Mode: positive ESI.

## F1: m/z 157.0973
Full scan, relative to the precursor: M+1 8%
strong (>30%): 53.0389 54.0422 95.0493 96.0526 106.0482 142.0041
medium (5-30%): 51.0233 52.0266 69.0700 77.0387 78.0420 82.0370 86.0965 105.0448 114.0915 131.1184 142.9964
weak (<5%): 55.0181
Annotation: Best ion formula, uncertain: C7H13N2O2+. Some main peaks are unassigned, so the spectrum may be mixed. RT = 7.5 min CE 57.

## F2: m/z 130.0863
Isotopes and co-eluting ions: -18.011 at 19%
strong (>30%): 84.0444 [C4H6NO+ loss of C2H6O] 84.0809 [C5H10N+ loss of CH2O2]
medium (5-30%): 56.0496 [C3H6N+ loss of C3H6O2] 70.0652 [C4H8N+ loss of C2H4O2] 130.0866 [precursor]
Annotation: [M+H]+ of C6H11NO2; best candidate, uncertain: Pipecolic acid, O=C(O)C1CCCCN1. Likely class: Carboxylic acids and derivatives. RT = 7.5 min CE 57.
Candidates for C6H11NO2 [M+H]+, with the chance of each: Pipecolic acid, O=C(O)C1CCCCN1 (70%); not listed (30%)

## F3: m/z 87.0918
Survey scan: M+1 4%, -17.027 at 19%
strong (>30%): 70.0653 [C4H8N+ loss of NH3] 87.0918 [precursor]
weak (<5%): 59.0606 [C2H7N2+ loss of C2H4]
Annotation: [M+H]+ of C4H10N2; best candidate, uncertain: Piperazine, C1CNCCN1. RT = 7.5 min CE 57.
Candidates for C4H10N2 [M+H]+, with the chance of each: Piperazine, C1CNCCN1 (69%); pyrrolidin-3-amine, NC1CCNC1 (4%); not listed (27%)

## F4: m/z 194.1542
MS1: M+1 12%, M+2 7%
strong (>30%): 194.1541 [precursor]
medium (5-30%): 107.0493 [C7H7O+ loss of C5H13N] 135.0441
weak (<5%): 55.0181 [C3H3O+ loss of C9H17N] 55.0545 [C4H7+ loss of C8H13NO] 56.0497 [C3H6N+ loss of C9H14O] 58.0654 [C3H8N+ loss of C9H12O] 67.0544 [C5H7+ loss of C7H13NO] 70.0653 [C4H8N+ loss of C8H12O] 79.0544 [C6H7+ loss of C6H13NO] 81.0700 [C6H9+ loss of C6H11NO] 84.0445 [C4H6NO+ loss of C8H14] 84.0809 [C5H10N+ loss of C7H10O] 91.0544 [C7H7+ loss of C5H13NO] 93.0699 [C7H9+ loss of C5H11NO] 95.0496 [C6H7O+ loss of C6H13N] 98.0602 [C5H8NO+ loss of C7H12] 188.9245
Annotation: C12H20NO+; most likely C12H19NO as [M+H]+. No structure assigned. RT = 7.5 min CE 57.
Candidates for C12H19NO [M+H]+, with the chance of each: 1-azatricyclo[7.3.1.05,13]tridecan-2-one, O=C1CCC2CCCC3CCCN1C32 (17%); not listed (83%)

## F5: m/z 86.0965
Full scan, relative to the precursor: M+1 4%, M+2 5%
strong (>30%): 86.0966 [precursor]
medium (5-30%): 56.0498 [C3H6N+ loss of C2H6] 57.0576 69.0337 69.0700 [C5H9+ loss of NH3]
weak (<5%): 53.0025 58.0655 [C3H8N+ loss of C2H4]
Annotation: C5H12N+; most likely C5H11N as [M+H]+. No structure assigned. RT = 7.5 min CE 57.
Candidates for C5H11N [M+H]+, with the chance of each: pentan-2-imine, CCCC(C)=N (7%); Piperidine, C1CCNCC1 (7%); not listed (86%)

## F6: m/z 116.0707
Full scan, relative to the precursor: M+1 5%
strong (>30%): 70.0653 [C4H8N+ loss of CH2O2]
medium (5-30%): 116.0707 [precursor]
weak (<5%): 71.0687 72.0810
Annotation: C5H10NO2+; most likely C5H9NO2 as [M+H]+. No structure assigned. RT = 7.5 min CE 57.
Candidates for C5H9NO2 [M+H]+, with the chance of each: Proline, O=C(O)C1CCCN1 (32%); not listed (68%)

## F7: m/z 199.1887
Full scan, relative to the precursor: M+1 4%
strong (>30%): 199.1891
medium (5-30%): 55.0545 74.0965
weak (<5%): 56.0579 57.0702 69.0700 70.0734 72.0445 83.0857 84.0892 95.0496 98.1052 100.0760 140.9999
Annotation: [M+H]+ of C12H23NO, probably Azacyclotridecan-2-one, O=C1CCCCCCCCCCCN1. What was isolated is the M+1 isotope of that ion. RT = 7.6 min CE 57.

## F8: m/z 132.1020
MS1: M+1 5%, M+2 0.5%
strong (>30%): 86.0965 [C5H12N+ loss of CH2O2]
medium (5-30%): 69.0700 [C5H9+ loss of CH5NO2]
weak (<5%): 51.9090 57.9275 90.9033
Annotation: C6H14NO2+; most likely C6H13NO2 as [M+H]+. No structure assigned. RT = 7.6 min CE 57.
Candidates for C6H13NO2 [M+H]+, with the chance of each: Leucine, CC(C)CC(N)C(=O)O (32%); Norleucine, CCCCC(N)C(=O)O (6%); not listed (62%)

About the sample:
Source given for the study: Eggerthella lenta
Instrument: Thermo Q Exactive HF hybrid Orbitrap
Sample metadata: strain: 2243; sample: R_2243_TP4i_3; chromatography: HILIC; ACQUITY UPLC BEH Amide (150 x 2.1mm,1.7um); time: 56; material: Bacterial culture supernatant; time point: TP4
Project: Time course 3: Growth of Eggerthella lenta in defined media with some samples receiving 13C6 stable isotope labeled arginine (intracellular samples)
